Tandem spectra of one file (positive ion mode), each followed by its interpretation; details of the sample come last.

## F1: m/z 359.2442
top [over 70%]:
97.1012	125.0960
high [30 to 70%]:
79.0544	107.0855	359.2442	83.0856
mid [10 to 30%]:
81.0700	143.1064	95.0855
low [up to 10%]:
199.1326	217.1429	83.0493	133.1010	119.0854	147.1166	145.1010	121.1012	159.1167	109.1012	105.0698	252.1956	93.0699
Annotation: Fragments with one fitting formula: 159.1167 C12H15+, 147.1166 C11H15+, 145.1010 C11H13+, 143.1064 C8H15O2+, 133.1010 C10H13+, 119.0854 C9H11+, 109.1012 C8H13+, 107.0855 C8H11+, 105.0698 C8H9+, 97.1012 C7H13+, 95.0855 C7H11+, 93.0699 C7H9+, 83.0856 C6H11+, 83.0493 C5H7O+, 81.0700 C6H9+, 79.0544 C6H7+. Formula candidates: C20H31N4O2+ (score 0.32, explains 93%). RT = 4.0 min

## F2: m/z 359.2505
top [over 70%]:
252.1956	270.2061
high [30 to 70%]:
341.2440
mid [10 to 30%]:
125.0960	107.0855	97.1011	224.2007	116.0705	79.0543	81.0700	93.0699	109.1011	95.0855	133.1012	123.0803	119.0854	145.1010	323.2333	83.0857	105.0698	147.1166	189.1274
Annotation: Fragments with one fitting formula: 147.1166 C11H15+, 145.1010 C11H13+, 133.1012 C10H13+, 119.0854 C9H11+, 116.0705 C5H10NO2+, 109.1011 C8H13+, 107.0855 C8H11+, 105.0698 C8H9+, 97.1011 C7H13+, 95.0855 C7H11+, 93.0699 C7H9+, 83.0857 C6H11+, 81.0700 C6H9+, 79.0543 C6H7+. RT = 4.0 min

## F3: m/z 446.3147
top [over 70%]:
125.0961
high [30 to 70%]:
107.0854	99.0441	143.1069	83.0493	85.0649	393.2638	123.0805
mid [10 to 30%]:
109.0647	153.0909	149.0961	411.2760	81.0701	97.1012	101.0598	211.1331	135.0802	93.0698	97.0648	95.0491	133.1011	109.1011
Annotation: Fragments with one fitting formula: 149.0961 C10H13O+, 143.1069 C8H15O2+, 133.1011 C10H13+, 109.1011 C8H13+, 109.0647 C7H9O+, 107.0854 C8H11+, 101.0598 C5H9O2+, 99.0441 C5H7O2+, 97.1012 C7H13+, 97.0648 C6H9O+, 95.0491 C6H7O+, 93.0698 C7H9+, 85.0649 C5H9O+, 83.0493 C5H7O+, 81.0701 C6H9+. RT = 4.0 min

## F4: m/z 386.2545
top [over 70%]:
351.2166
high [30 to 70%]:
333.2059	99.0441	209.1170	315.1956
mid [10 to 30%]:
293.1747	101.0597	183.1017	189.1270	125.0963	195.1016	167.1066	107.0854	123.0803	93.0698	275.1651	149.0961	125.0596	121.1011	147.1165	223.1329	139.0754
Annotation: Best ion formula, uncertain: C20H36NO6+. (p = 0.85). RT = 4.0 min.
Annotated peaks: 93.0698 = C7H9+ | 99.0441 = C5H7O2+ | 101.0597 = C5H9O2+ | 107.0854 = C8H11+ | 125.0596 = C7H9O2+ | 139.0754 = C8H11O2+ | 147.1165 = C11H15+ | 149.0961 = C10H13O+ | 167.1066 = C10H15O2+ | 183.1017 = C10H15O3+ | 189.1270 = C13H17O+ | 195.1016 = C11H15O3+ | 209.1170 = C12H17O3+ | 223.1329 = C13H19O3+ | 293.1747 = C17H25O4+ (C3H11NO2 lost) | 315.1956 = C20H27O3+ (H9NO3 lost) | 333.2059 = C20H29O4+ (2 H2O + NH3 lost) | 351.2166 = C20H31O5+ (H2O + NH3 lost)

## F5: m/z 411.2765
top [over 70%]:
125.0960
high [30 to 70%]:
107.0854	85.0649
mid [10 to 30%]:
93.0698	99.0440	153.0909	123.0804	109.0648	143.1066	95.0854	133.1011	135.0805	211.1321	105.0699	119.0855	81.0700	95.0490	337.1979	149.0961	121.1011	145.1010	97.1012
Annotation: Fragments with one fitting formula: 149.0961 C10H13O+, 145.1010 C11H13+, 143.1066 C8H15O2+, 133.1011 C10H13+, 119.0855 C9H11+, 109.0648 C7H9O+, 107.0854 C8H11+, 105.0699 C8H9+, 99.0440 C5H7O2+, 97.1012 C7H13+, 95.0854 C7H11+, 95.0490 C6H7O+, 93.0698 C7H9+, 85.0649 C5H9O+, 81.0700 C6H9+. Formula candidates: C24H35N4O2+ (score 0.37, explains 96%). RT = 4.0 min

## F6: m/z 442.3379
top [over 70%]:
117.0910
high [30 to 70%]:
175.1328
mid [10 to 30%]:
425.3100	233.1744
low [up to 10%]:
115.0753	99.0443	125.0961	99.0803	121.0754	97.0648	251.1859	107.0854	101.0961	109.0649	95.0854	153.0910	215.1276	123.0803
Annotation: [M+NH4]+ of C21H44O8, probably PPG (7), CC(O)COC(C)COC(C)COC(C)COC(C)COC(C)COC(C)CO. Class: Organooxygen compounds. (p = 0.72). RT = 4.0 min.
Annotated peaks: 97.0648 = C6H9O+ | 99.0443 = C5H7O2+ | 99.0803 = C6H11O+ | 101.0961 = C6H13O+ | 107.0854 = C8H11+ | 109.0649 = C7H9O+ | 115.0753 = C6H11O2+ | 117.0910 = C6H13O2+ | 175.1328 = C9H19O3+ | 233.1744 = C12H25O4+ | 251.1859 = C12H27O5+ | 425.3100 = C21H45O8+ (NH3 lost)
Possible structures for C21H44O8 [M+NH4]+ (probability): PPG (7), CC(O)COC(C)COC(C)COC(C)COC(C)COC(C)COC(C)CO 0.72 | CC(O)COCC(C)OCC(C)OCC(C)OCC(C)OCC(C)OCC(C)O 0.04 | something else 0.24

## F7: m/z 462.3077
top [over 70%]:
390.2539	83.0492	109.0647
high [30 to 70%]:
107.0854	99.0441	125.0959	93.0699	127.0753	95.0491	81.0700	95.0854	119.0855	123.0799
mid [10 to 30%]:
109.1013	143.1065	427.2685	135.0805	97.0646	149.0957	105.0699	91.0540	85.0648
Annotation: Fragments with one fitting formula: 149.0957 C10H13O+, 143.1065 C8H15O2+, 127.0753 C7H11O2+, 119.0855 C9H11+, 109.1013 C8H13+, 109.0647 C7H9O+, 107.0854 C8H11+, 105.0699 C8H9+, 99.0441 C5H7O2+, 97.0646 C6H9O+, 95.0854 C7H11+, 95.0491 C6H7O+, 93.0699 C7H9+, 91.0540 C7H7+, 85.0648 C5H9O+, 83.0492 C5H7O+, 81.0700 C6H9+. Often a marker: 91.0540 (benzyl or tropylium); isomers are possible. RT = 4.0 min

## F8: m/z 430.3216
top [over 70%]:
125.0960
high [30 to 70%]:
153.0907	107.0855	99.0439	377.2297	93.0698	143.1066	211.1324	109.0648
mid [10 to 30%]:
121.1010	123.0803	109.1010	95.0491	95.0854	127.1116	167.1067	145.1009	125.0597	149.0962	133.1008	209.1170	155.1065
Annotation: Fragments with one fitting formula: 167.1067 C10H15O2+, 155.1065 C9H15O2+, 149.0962 C10H13O+, 145.1009 C11H13+, 143.1066 C8H15O2+, 133.1008 C10H13+, 127.1116 C8H15O+, 125.0597 C7H9O2+, 109.1010 C8H13+, 109.0648 C7H9O+, 107.0855 C8H11+, 99.0439 C5H7O2+, 95.0854 C7H11+, 95.0491 C6H7O+, 93.0698 C7H9+. RT = 4.1 min

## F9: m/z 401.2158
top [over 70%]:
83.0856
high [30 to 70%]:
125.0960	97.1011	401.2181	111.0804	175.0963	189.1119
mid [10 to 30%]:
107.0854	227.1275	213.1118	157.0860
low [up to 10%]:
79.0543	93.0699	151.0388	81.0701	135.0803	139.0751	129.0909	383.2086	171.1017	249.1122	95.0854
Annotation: Best ion formula, uncertain: C20H33O8+. (p = 0.70). RT = 4.1 min.
Annotated peaks: 79.0543 = C6H7+ | 81.0701 = C6H9+ | 83.0856 = C6H11+ | 93.0699 = C7H9+ | 95.0854 = C7H11+ | 97.1011 = C7H13+ | 107.0854 = C8H11+ | 111.0804 = C7H11O+ | 129.0909 = C7H13O2+ | 139.0751 = C8H11O2+ | 151.0388 = C8H7O3+ | 157.0860 = C8H13O3+ | 171.1017 = C9H15O3+ | 175.0963 = C8H15O4+ | 189.1119 = C9H17O4+ | 213.1118 = C11H17O4+ | 227.1275 = C12H19O4+ | 401.2181 = precursor

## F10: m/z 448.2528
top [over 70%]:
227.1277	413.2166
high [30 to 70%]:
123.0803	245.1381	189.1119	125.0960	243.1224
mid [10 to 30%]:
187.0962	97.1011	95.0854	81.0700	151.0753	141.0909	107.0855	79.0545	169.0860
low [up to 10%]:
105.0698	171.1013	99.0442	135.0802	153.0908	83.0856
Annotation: Best ion formula, uncertain: C21H38NO9+. RT = 4.1 min.
Annotated peaks: 79.0545 = C6H7+ | 81.0700 = C6H9+ | 83.0856 = C6H11+ | 95.0854 = C7H11+ | 97.1011 = C7H13+ | 99.0442 = C5H7O2+ | 105.0698 = C8H9+ | 107.0855 = C8H11+ | 141.0909 = C8H13O2+ | 151.0753 = C9H11O2+ | 153.0908 = C9H13O2+ | 169.0860 = C9H13O3+ | 171.1013 = C9H15O3+ | 187.0962 = C9H15O4+ | 189.1119 = C9H17O4+ | 227.1277 = C12H19O4+ | 243.1224 = C12H19O5+ | 245.1381 = C12H21O5+ | 413.2166 = C21H33O8+ (H2O + NH3 lost)

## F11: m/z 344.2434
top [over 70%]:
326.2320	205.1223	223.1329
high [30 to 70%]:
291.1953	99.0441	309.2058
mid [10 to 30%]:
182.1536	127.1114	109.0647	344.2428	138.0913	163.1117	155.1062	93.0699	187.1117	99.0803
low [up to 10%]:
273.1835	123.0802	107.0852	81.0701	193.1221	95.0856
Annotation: Best ion formula, uncertain: C18H34NO5+. (p = 0.56). RT = 4.1 min.
Annotated peaks: 81.0701 = C6H9+ | 93.0699 = C7H9+ | 95.0856 = C7H11+ | 99.0441 = C5H7O2+ | 99.0803 = C6H11O+ | 107.0852 = C8H11+ | 109.0647 = C7H9O+ | 127.1114 = C8H15O+ | 155.1062 = C9H15O2+ | 163.1117 = C11H15O+ | 182.1536 = C11H20NO+ | 187.1117 = C13H15O+ | 291.1953 = C18H27O3+ (2 H2O + NH3 lost) | 309.2058 = C18H29O4+ (H2O + NH3 lost) | 326.2320 = C18H32NO4+ (H2O lost) | 344.2428 = precursor

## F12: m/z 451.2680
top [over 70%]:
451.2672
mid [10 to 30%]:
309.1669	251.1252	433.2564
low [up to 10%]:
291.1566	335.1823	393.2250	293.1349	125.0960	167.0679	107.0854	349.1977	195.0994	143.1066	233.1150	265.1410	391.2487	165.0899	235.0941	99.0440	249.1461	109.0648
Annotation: Mass differences fit H2O to 433.2564. Fragments with one fitting formula: 143.1066 C8H15O2+, 107.0854 C8H11+. RT = 4.1 min

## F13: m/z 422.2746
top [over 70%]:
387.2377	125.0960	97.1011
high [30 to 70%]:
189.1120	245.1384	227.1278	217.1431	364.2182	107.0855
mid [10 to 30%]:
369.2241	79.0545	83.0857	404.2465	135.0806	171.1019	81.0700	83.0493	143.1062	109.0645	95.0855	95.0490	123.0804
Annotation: Best ion formula, uncertain: C20H40NO8+. RT = 4.2 min.
Annotated peaks: 79.0545 = C6H7+ | 81.0700 = C6H9+ | 83.0493 = C5H7O+ | 83.0857 = C6H11+ | 95.0490 = C6H7O+ | 95.0855 = C7H11+ | 97.1011 = C7H13+ | 107.0855 = C8H11+ | 109.0645 = C7H9O+ | 143.1062 = C8H15O2+ | 171.1019 = C9H15O3+ | 189.1120 = C9H17O4+ | 217.1431 = C11H21O4+ | 227.1278 = C12H19O4+ | 245.1384 = C12H21O5+ | 387.2377 = C20H35O7+ (H2O + NH3 lost)

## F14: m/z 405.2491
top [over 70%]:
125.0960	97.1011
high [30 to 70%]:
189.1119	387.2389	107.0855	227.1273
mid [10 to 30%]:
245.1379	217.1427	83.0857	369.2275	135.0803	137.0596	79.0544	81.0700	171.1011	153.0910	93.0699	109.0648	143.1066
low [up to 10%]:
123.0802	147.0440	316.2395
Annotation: Best ion formula, uncertain: C20H37O8+. RT = 4.2 min.
Annotated peaks: 79.0544 = C6H7+ | 81.0700 = C6H9+ | 83.0857 = C6H11+ | 93.0699 = C7H9+ | 97.1011 = C7H13+ | 107.0855 = C8H11+ | 109.0648 = C7H9O+ | 137.0596 = C8H9O2+ | 143.1066 = C8H15O2+ | 147.0440 = C9H7O2+ | 153.0910 = C9H13O2+ | 171.1011 = C9H15O3+ | 189.1119 = C9H17O4+ | 217.1427 = C11H21O4+ | 227.1273 = C12H19O4+ | 245.1379 = C12H21O5+ | 369.2275 = C20H33O6+ (2 H2O lost)

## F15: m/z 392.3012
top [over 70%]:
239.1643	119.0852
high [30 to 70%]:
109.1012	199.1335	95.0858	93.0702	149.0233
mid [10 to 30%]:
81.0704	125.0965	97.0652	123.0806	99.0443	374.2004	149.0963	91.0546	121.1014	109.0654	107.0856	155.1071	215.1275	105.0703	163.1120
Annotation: Fragments with one fitting formula: 163.1120 C11H15O+, 155.1071 C9H15O2+, 149.0963 C10H13O+, 119.0852 C9H11+, 109.1012 C8H13+, 107.0856 C8H11+, 105.0703 C8H9+, 99.0443 C5H7O2+, 97.0652 C6H9O+, 95.0858 C7H11+, 93.0702 C7H9+, 91.0546 C7H7+, 81.0704 C6H9+. Often a marker: 91.0546 (benzyl or tropylium); isomers are possible. Formula candidates: C20H42NO6+ (score 0.41, explains 77%). RT = 4.2 min

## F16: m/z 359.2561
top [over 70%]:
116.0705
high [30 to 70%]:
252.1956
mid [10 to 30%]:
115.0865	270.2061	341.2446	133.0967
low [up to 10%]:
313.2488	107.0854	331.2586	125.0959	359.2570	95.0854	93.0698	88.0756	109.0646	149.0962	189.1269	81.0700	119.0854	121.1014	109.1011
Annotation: Best ion formula, uncertain: C23H35O3+. A better scan would help confirm this. Some main peaks are unassigned, so the spectrum may be mixed. RT = 4.2 min

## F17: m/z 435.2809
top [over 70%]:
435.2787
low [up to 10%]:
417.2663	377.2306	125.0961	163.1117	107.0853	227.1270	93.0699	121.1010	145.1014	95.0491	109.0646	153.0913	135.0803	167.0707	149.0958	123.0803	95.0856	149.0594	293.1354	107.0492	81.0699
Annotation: Fragments with one fitting formula: 167.0707 C9H11O3+, 163.1117 C11H15O+, 153.0913 C9H13O2+, 149.0958 C10H13O+, 145.1014 C11H13+, 109.0646 C7H9O+, 107.0853 C8H11+, 107.0492 C7H7O+, 95.0856 C7H11+, 95.0491 C6H7O+, 93.0699 C7H9+, 81.0699 C6H9+. RT = 4.3 min

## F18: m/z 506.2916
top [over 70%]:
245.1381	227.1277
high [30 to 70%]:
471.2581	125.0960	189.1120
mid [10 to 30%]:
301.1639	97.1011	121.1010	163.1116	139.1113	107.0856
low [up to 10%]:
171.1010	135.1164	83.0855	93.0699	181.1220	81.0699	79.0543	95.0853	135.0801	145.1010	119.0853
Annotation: Fragments with one fitting formula: 163.1116 C11H15O+, 139.1113 C9H15O+, 135.1164 C10H15+, 107.0856 C8H11+, 97.1011 C7H13+, 95.0853 C7H11+, 93.0699 C7H9+, 83.0855 C6H11+, 81.0699 C6H9+, 79.0543 C6H7+. RT = 4.3 min

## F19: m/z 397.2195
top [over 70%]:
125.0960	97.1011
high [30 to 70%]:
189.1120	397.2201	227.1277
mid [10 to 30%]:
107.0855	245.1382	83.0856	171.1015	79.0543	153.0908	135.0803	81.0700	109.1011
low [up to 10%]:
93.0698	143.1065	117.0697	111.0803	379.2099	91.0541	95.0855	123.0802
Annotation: Best ion formula, uncertain: C19H34NaO7+. This ion alone may not settle the call. (p = 0.81). RT = 4.3 min.
Annotated peaks: 79.0543 = C6H7+ | 81.0700 = C6H9+ | 83.0856 = C6H11+ | 93.0698 = C7H9+ | 97.1011 = C7H13+ | 107.0855 = C8H11+ | 109.1011 = C8H13+ | 111.0803 = C7H11O+ | 117.0697 = C9H9+ | 143.1065 = C8H15O2+ | 153.0908 = C9H13O2+ | 171.1015 = C9H15O3+ | 189.1120 = C9H17O4+ | 227.1277 = C12H19O4+ | 245.1382 = C12H21O5+ | 397.2201 = precursor

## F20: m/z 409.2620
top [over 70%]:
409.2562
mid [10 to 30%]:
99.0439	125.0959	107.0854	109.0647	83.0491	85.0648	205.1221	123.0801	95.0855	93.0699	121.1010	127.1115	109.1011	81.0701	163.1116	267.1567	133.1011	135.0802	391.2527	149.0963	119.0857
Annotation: Best ion formula, uncertain: C19H38NO8+. What was isolated is the M+1 isotope of that ion. (p = 0.52). RT = 4.3 min

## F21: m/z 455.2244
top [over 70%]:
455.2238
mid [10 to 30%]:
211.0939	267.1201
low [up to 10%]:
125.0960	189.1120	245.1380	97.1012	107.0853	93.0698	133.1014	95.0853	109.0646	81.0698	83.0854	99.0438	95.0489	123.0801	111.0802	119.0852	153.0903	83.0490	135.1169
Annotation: Best ion formula, uncertain: C21H36NaO9+. RT = 4.3 min.
Annotated peaks: 81.0698 = C6H9+ | 83.0490 = C5H7O+ | 83.0854 = C6H11+ | 93.0698 = C7H9+ | 95.0489 = C6H7O+ | 95.0853 = C7H11+ | 97.1012 = C7H13+ | 99.0438 = C5H7O2+ | 107.0853 = C8H11+ | 109.0646 = C7H9O+ | 111.0802 = C7H11O+ | 119.0852 = C9H11+ | 133.1014 = C10H13+ | 135.1169 = C10H15+ | 153.0903 = C9H13O2+ | 189.1120 = C9H17O4+ | 211.0939 = C9H16NaO4+ | 245.1380 = C12H21O5+ | 267.1201 = C12H20NaO5+ | 455.2238 = precursor

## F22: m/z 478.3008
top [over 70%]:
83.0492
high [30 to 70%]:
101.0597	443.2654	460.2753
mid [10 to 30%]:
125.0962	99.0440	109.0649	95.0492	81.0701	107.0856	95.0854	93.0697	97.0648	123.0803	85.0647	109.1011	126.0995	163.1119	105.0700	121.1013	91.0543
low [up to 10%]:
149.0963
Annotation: Best ion formula, uncertain: C23H44NO9+. (p = 0.85). RT = 4.3 min.
Annotated peaks: 81.0701 = C6H9+ | 83.0492 = C5H7O+ | 85.0647 = C5H9O+ | 91.0543 = C7H7+ | 93.0697 = C7H9+ | 95.0492 = C6H7O+ | 95.0854 = C7H11+ | 97.0648 = C6H9O+ | 99.0440 = C5H7O2+ | 101.0597 = C5H9O2+ | 105.0700 = C8H9+ | 107.0856 = C8H11+ | 109.0649 = C7H9O+ | 109.1011 = C8H13+ | 149.0963 = C10H13O+ | 163.1119 = C11H15O+

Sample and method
Source given for the study: Homo sapiens
Acquired on: Q Exactive
Preparation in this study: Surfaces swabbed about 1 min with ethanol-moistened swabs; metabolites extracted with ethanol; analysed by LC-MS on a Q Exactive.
Setting: house
Material: surface swab
Extract: ethanol
Title: Homechem LCMS data
